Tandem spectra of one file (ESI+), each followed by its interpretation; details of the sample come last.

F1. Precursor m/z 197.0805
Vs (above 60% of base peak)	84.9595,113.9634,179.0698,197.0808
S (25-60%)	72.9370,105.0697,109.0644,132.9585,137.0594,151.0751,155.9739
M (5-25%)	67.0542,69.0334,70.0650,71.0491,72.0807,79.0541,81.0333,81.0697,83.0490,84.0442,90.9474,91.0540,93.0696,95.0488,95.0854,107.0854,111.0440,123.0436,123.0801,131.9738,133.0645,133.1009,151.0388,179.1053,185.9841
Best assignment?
Neutral losses: H2O to 179.0698, CH2O2 to 151.0751, C2H4O2 to 137.0594, CH2O2 + H2O to 133.0645. By mass alone: 151.0751 C9H11O2+, 137.0594 C8H9O2+, 123.0801 C8H11O+, 123.0436 C7H7O2+, 111.0440 C6H7O2+, 109.0644 C7H9O+, 107.0854 C8H11+, 105.0697 C8H9+, 95.0854 C7H11+, 95.0488 C6H7O+, 93.0696 C7H9+, 91.0540 C7H7+, 83.0490 C5H7O+, 81.0697 C6H9+, 81.0333 C5H5O+, 79.0541 C6H7+, 71.0491 C4H7O+, 69.0334 C4H5O+, 67.0542 C5H7+. Commonly read as 91.0540 (benzyl or tropylium), though other structures fit. Formula: undetermined. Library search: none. Observed at 396 s.

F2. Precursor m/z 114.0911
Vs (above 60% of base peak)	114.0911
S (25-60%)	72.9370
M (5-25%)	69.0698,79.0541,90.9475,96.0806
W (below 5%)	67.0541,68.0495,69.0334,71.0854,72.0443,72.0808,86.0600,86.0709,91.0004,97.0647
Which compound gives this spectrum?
C6H12NO+; most likely C6H11NO as [M+H]+. No structure assigned. Observed at 397 s.

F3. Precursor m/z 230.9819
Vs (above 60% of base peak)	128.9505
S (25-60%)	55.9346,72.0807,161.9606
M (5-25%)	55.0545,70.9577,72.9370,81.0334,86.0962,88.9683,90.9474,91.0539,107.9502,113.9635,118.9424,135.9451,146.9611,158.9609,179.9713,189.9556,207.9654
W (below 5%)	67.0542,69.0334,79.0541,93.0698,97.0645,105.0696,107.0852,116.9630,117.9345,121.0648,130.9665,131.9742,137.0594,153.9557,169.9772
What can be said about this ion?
Likely inorganic or metal-containing ion. Observed at 397 s.

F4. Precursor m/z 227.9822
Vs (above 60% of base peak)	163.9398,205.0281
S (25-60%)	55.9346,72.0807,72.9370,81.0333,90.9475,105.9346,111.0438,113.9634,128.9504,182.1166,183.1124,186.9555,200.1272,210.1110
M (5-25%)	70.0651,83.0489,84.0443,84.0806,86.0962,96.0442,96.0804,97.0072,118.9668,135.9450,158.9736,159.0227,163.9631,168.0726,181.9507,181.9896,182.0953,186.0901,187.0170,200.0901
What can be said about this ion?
Reads as iron adduct ion (FeC6H8N2O4+). Observed at 397 s.

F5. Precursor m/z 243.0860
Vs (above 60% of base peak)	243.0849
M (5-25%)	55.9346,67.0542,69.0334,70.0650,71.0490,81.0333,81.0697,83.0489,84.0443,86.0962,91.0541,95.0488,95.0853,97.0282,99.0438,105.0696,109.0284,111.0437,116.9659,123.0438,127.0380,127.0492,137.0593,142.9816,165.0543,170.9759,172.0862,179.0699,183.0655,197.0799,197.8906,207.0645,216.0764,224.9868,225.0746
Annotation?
Neutral losses: H2O to 225.0746, HCN to 216.0764, CH2O2 + H2O to 179.0699, C6H10O5 to 81.0333. By mass alone: 172.0862 C10H10N3+, 137.0593 C8H9O2+, 123.0438 C7H7O2+, 111.0437 C6H7O2+, 109.0284 C6H5O2+, 105.0696 C8H9+, 99.0438 C5H7O2+, 97.0282 C5H5O2+, 95.0853 C7H11+, 95.0488 C6H7O+, 91.0541 C7H7+, 84.0443 C4H6NO+, 83.0489 C5H7O+, 81.0697 C6H9+, 81.0333 C5H5O+, 71.0490 C4H7O+, 70.0650 C4H8N+, 69.0334 C4H5O+, 67.0542 C5H7+. Commonly read as 91.0541 (benzyl or tropylium), 84.0443 (glutamate or glutamine fragment), 70.0650 (proline immonium), though other structures fit. Formula: undetermined. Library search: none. Observed at 397 s.

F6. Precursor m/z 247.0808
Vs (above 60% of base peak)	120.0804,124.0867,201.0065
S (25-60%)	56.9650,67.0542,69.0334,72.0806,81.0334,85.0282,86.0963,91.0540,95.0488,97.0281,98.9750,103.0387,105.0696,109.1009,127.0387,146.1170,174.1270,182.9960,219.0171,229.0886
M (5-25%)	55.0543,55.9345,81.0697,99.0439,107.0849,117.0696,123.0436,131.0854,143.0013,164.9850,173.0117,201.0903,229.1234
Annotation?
Neutral losses: C6H10O5 to 85.0282. By mass alone: 127.0387 C6H7O3+, 124.0867 C6H10N3+, 123.0436 C7H7O2+, 120.0804 C8H10N+, 103.0387 C4H7O3+, 99.0439 C5H7O2+, 97.0281 C5H5O2+, 95.0488 C6H7O+, 85.0282 C4H5O2+, 81.0697 C6H9+, 81.0334 C5H5O+, 72.0806 C4H10N+, 69.0334 C4H5O+, 67.0542 C5H7+, 55.0543 C4H7+. Commonly read as 120.0804 (phenylalanine immonium), though other structures fit. Formula: undetermined. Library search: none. Observed at 398 s.

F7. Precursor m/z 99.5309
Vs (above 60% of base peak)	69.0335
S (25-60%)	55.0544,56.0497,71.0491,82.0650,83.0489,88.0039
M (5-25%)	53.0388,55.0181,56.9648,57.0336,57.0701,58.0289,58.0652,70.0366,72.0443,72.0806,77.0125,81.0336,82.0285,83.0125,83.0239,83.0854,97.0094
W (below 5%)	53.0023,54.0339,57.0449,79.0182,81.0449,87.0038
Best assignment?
Formula: undetermined. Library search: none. Observed at 399 s.

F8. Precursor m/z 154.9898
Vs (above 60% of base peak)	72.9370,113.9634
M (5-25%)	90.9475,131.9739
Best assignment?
Likely inorganic or metal-containing ion. Observed at 399 s.

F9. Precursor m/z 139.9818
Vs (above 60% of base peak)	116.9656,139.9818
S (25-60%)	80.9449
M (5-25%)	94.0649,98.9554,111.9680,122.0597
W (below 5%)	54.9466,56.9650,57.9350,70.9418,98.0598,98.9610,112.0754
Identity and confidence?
Likely inorganic or metal-containing ion. Observed at 399 s.

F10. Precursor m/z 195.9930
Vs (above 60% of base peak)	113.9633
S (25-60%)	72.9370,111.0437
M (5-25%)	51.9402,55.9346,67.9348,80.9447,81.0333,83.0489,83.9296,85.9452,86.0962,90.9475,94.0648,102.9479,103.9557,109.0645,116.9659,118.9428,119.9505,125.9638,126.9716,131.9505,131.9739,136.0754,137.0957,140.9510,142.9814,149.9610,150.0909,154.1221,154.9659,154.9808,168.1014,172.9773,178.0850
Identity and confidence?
Likely inorganic or metal-containing ion. Observed at 400 s.

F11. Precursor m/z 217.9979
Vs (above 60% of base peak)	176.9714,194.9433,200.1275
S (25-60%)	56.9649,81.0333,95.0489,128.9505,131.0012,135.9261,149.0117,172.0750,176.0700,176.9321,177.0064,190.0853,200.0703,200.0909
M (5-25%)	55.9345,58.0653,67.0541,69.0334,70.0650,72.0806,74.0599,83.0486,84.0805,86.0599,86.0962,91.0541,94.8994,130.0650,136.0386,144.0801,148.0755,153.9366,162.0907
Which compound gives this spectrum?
Reads as iron adduct ion (FeC5H10N2O4+). Observed at 401 s.

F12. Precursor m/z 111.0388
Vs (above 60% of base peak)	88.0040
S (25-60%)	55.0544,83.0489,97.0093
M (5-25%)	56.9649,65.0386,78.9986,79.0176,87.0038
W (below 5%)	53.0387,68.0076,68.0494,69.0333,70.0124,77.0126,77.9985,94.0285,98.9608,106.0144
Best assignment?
Formula: undetermined. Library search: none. Observed at 401 s.

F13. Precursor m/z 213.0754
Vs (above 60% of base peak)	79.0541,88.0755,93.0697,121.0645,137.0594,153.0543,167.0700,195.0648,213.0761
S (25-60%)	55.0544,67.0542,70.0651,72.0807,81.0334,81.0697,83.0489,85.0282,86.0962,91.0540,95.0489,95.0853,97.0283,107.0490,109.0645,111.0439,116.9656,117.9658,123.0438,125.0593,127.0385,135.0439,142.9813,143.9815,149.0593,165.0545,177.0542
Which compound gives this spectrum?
Neutral losses: H2O to 195.0648, CH2O2 to 167.0700, C2H4O2 to 153.0543, CH2O2 + H2O to 149.0593. By mass alone: 167.0700 C9H11O3+, 153.0543 C8H9O3+, 137.0594 C8H9O2+, 127.0385 C6H7O3+, 125.0593 C7H9O2+, 123.0438 C7H7O2+, 121.0645 C8H9O+, 111.0439 C6H7O2+, 109.0645 C7H9O+, 107.0490 C7H7O+, 97.0283 C5H5O2+, 95.0853 C7H11+, 95.0489 C6H7O+, 93.0697 C7H9+, 91.0540 C7H7+, 85.0282 C4H5O2+, 83.0489 C5H7O+, 81.0697 C6H9+, 81.0334 C5H5O+, 79.0541 C6H7+, 70.0651 C4H8N+, 67.0542 C5H7+, 55.0544 C4H7+. Commonly read as 91.0540 (benzyl or tropylium), 70.0651 (proline immonium), though other structures fit. Formula: undetermined. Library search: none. Observed at 404 s.

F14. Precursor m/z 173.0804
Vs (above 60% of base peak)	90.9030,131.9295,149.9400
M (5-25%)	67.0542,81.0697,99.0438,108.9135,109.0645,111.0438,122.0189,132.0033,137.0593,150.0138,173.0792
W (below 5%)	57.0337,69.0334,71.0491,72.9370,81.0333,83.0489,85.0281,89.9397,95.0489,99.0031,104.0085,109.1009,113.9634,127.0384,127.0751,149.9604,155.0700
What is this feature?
Ion formula probably C8H13O4+. This spectrum alone may not be enough to confirm it. Some main peaks are unassigned, so the spectrum may be mixed. Observed at 406 s.

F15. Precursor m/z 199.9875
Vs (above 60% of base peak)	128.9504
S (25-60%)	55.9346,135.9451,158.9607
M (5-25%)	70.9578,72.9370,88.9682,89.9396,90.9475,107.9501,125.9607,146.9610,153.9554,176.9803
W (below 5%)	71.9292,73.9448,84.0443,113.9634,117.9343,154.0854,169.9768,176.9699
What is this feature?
Likely inorganic or metal-containing ion. Observed at 407 s.

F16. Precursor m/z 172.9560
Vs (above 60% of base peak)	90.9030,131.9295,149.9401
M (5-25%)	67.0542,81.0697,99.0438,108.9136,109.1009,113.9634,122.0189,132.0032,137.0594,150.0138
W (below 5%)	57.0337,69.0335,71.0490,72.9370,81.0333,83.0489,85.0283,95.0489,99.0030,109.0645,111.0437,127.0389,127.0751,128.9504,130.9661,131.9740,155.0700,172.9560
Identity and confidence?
Likely inorganic or metal-containing ion. Observed at 407 s.

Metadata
Sample origin: Mus musculus
Instrument: Q Exactive
Method: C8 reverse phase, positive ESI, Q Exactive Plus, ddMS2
Material: stomach tissue
Data set: Mice GIMap Stomach Positive
